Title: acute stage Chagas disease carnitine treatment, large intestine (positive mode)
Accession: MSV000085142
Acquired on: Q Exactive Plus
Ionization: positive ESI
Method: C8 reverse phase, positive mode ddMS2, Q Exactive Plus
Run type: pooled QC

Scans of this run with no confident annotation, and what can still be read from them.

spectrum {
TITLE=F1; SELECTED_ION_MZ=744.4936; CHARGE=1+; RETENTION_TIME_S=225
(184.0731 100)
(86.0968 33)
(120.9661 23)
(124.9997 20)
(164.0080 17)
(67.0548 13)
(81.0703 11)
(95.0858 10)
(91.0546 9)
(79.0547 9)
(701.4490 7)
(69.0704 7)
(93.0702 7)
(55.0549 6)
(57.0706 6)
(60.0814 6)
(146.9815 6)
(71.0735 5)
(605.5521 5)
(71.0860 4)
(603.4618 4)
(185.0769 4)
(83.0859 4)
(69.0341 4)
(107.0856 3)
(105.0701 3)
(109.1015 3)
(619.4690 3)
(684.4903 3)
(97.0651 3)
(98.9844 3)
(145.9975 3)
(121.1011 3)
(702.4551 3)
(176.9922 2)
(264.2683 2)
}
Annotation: Peaks explained: 164.0080 C2H8NNaO4P+, 95.0858 C7H11+, 91.0546 C7H7+, 86.0968 C5H12N+, 81.0703 C6H9+, 67.0548 C5H7+. Tentative composition C41H72NNaO7P+.

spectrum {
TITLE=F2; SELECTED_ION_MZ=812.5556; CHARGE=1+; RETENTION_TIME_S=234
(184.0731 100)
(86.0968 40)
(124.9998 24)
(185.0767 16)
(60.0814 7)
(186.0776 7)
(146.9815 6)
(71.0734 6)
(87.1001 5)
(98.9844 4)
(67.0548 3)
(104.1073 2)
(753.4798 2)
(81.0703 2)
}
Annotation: Small ions: 86.0968 C5H12N+, 60.0814 C3H10N+. No confident formula. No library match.

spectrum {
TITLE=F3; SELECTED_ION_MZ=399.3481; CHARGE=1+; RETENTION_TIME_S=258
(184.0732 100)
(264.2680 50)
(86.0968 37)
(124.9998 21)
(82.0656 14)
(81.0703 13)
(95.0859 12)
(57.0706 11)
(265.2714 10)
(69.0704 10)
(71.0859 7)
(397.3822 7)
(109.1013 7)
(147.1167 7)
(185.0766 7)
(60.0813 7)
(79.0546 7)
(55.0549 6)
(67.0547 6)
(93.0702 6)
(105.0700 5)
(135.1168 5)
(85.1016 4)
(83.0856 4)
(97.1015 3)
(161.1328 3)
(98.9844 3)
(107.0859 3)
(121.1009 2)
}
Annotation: Small ions: 86.0968 C5H12N+, 82.0656 C5H8N+, 81.0703 C6H9+. No confident formula. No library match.

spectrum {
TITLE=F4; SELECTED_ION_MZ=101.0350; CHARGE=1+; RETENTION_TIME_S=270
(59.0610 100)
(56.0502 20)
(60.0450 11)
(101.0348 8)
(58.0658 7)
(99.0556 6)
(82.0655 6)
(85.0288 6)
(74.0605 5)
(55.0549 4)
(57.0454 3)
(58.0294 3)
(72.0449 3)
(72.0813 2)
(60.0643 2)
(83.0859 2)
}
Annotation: C3H5N2O2+; most likely C3H4N2O2 as [M+H]+. No structure assigned. Some main peaks are unassigned, so the spectrum may be mixed.

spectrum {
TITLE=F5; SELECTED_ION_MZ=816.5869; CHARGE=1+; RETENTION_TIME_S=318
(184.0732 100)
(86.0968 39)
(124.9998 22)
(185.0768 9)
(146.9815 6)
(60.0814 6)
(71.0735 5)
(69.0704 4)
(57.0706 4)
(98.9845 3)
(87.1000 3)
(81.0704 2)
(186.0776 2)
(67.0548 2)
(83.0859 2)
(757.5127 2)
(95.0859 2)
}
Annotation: Peaks explained: 146.9815 C2H5NaO4P+, 86.0968 C5H12N+, 60.0814 C3H10N+. Tentative composition C46H84NNaO7P+.

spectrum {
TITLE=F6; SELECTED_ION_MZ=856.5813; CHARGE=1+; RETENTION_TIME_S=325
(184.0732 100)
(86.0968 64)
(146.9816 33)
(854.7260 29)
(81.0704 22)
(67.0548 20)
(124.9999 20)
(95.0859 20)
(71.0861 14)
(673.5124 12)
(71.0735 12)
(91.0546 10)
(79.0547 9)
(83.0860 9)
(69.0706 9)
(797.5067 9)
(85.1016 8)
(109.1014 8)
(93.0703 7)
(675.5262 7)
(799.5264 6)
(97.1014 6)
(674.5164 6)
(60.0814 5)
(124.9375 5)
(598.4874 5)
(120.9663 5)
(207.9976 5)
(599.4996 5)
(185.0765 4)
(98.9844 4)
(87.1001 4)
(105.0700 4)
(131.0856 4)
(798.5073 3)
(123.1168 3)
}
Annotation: Tentative composition C48H84NNaO8P+. Likely class: Glycerophospholipids. This scan alone may not settle the call.

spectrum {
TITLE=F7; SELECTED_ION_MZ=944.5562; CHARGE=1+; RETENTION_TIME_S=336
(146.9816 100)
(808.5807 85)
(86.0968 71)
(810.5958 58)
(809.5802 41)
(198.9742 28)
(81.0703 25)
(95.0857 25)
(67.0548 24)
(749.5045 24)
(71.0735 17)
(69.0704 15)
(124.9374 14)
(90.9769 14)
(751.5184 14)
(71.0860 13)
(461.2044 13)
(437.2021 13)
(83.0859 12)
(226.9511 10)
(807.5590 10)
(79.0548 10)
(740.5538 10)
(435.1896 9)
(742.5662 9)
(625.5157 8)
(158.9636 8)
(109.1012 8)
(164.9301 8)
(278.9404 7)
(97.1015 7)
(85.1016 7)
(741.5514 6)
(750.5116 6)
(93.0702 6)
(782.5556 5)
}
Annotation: Small ions: 95.0857 C7H11+, 86.0968 C5H12N+, 81.0703 C6H9+. Commonly read as 86.0968 (leucine or isoleucine immonium), though other structures fit. No confident formula. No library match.

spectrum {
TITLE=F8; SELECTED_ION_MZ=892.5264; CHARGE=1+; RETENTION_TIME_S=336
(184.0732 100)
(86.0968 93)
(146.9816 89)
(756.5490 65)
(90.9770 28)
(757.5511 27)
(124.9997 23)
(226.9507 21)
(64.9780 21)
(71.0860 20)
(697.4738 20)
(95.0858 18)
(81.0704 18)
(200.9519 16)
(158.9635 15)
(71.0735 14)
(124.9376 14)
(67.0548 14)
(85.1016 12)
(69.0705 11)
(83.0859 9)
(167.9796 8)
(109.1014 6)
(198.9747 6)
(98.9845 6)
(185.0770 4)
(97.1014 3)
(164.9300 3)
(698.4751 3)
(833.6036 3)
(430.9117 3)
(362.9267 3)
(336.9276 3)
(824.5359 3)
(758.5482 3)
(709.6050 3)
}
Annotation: Small ions: 95.0858 C7H11+, 86.0968 C5H12N+, 71.0860 C5H11+. No confident formula. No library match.

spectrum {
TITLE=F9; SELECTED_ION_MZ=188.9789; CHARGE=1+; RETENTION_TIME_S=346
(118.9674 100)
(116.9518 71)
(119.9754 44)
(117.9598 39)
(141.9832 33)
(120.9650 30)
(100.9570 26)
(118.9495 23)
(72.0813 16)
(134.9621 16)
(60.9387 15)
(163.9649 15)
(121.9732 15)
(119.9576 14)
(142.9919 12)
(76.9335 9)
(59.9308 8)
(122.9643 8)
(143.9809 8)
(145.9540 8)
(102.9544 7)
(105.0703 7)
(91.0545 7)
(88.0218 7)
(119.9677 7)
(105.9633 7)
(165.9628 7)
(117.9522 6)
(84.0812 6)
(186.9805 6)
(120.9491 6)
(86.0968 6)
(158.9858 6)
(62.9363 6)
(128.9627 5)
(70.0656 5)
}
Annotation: Reads as inorganic or metal-containing ion.

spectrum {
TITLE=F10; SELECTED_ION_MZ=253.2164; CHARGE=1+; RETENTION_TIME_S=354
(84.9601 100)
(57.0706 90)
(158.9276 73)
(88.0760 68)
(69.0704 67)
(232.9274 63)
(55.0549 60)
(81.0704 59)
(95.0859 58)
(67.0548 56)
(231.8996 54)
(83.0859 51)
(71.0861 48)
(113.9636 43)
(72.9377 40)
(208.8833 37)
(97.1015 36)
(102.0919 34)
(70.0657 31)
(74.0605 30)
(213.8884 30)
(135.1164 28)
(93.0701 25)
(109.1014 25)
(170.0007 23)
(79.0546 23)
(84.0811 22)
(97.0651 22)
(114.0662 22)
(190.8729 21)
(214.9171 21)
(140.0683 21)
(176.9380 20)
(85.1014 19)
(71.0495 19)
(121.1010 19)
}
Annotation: Small ions: 69.0704 C5H9+, 57.0706 C4H9+, 55.0549 C4H7+. No confident formula. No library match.

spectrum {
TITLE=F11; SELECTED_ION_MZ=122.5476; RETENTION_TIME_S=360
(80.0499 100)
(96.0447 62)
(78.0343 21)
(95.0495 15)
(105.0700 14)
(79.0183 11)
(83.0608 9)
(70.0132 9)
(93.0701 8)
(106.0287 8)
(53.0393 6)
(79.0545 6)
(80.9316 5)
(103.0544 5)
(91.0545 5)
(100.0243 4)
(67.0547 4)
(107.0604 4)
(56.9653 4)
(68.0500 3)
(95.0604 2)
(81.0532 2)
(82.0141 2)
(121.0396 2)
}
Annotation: No confident formula. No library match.

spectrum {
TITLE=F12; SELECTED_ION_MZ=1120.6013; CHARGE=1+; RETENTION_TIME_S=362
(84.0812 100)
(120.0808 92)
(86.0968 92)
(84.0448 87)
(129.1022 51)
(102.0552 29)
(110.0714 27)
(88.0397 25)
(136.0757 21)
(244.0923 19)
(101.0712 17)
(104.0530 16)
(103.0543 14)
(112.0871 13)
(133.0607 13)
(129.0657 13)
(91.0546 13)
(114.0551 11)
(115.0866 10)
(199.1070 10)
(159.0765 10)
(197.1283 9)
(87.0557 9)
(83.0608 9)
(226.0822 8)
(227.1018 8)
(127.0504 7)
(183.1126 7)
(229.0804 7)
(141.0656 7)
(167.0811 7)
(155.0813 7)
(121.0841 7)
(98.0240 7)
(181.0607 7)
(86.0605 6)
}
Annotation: Small ions: 120.0808 C8H10N+, 86.0968 C5H12N+, 84.0812 C5H10N+. Commonly read as 120.0808 (phenylalanine immonium), 86.0968 (leucine or isoleucine immonium), 84.0812 (lysine or pipecolate immonium), though other structures fit. No confident formula. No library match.

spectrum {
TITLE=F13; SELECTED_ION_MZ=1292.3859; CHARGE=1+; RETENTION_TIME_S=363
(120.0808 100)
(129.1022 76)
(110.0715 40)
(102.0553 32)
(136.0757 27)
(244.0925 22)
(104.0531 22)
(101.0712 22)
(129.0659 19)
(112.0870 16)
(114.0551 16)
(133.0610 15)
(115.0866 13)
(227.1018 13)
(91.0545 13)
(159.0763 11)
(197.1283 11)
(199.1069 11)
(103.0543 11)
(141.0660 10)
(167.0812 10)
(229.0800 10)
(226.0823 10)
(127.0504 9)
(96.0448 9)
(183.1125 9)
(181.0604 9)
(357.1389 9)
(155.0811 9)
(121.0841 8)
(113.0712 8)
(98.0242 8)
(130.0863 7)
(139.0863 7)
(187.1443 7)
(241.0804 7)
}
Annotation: Small ions: 120.0808 C8H10N+, 110.0715 C5H8N3+, 102.0553 C4H8NO2+. Commonly read as 120.0808 (phenylalanine immonium), 110.0715 (histidine immonium), though other structures fit. No confident formula. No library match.

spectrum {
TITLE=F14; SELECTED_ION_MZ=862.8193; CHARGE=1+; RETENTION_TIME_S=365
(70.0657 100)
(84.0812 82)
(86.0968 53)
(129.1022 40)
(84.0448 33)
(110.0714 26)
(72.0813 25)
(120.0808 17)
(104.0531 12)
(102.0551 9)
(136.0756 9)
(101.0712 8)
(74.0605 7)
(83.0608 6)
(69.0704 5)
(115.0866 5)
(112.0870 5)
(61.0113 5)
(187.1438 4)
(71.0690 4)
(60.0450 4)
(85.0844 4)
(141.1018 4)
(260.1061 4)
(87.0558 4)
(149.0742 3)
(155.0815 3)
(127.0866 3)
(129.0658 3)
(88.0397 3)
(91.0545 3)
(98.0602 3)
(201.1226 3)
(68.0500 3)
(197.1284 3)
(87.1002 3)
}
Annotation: Small ions: 86.0968 C5H12N+, 84.0812 C5H10N+, 70.0657 C4H8N+. Commonly read as 86.0968 (leucine or isoleucine immonium), 84.0812 (lysine or pipecolate immonium), 70.0657 (proline immonium), though other structures fit. No confident formula. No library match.

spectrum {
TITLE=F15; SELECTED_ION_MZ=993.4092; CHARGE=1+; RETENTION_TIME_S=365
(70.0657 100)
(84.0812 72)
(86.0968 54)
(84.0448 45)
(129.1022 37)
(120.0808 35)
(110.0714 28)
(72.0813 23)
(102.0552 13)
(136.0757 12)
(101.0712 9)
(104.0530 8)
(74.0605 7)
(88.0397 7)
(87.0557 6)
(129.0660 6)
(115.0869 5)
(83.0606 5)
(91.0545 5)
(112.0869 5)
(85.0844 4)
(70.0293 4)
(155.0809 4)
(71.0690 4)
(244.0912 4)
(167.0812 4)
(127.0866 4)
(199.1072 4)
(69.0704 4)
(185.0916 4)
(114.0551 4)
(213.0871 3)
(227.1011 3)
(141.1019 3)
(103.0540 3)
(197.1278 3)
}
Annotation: Small ions: 86.0968 C5H12N+, 84.0812 C5H10N+, 70.0657 C4H8N+. Commonly read as 86.0968 (leucine or isoleucine immonium), 84.0812 (lysine or pipecolate immonium), 70.0657 (proline immonium), though other structures fit. No confident formula. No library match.

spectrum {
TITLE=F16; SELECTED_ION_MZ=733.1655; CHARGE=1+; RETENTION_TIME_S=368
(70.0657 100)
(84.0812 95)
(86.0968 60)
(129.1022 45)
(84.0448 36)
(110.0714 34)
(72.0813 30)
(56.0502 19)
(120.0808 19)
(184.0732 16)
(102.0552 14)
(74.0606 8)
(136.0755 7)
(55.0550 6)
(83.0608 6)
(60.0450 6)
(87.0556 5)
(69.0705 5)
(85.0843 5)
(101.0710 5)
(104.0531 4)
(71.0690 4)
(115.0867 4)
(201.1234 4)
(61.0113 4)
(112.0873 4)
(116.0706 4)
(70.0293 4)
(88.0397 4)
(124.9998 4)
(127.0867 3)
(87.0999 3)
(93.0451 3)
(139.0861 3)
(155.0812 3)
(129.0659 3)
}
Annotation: Small ions: 86.0968 C5H12N+, 84.0812 C5H10N+, 70.0657 C4H8N+. Commonly read as 84.0812 (lysine or pipecolate immonium), 70.0657 (proline immonium), though other structures fit. Tentative formulas, best first: C20H38N4O23P+, score 0.10. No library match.
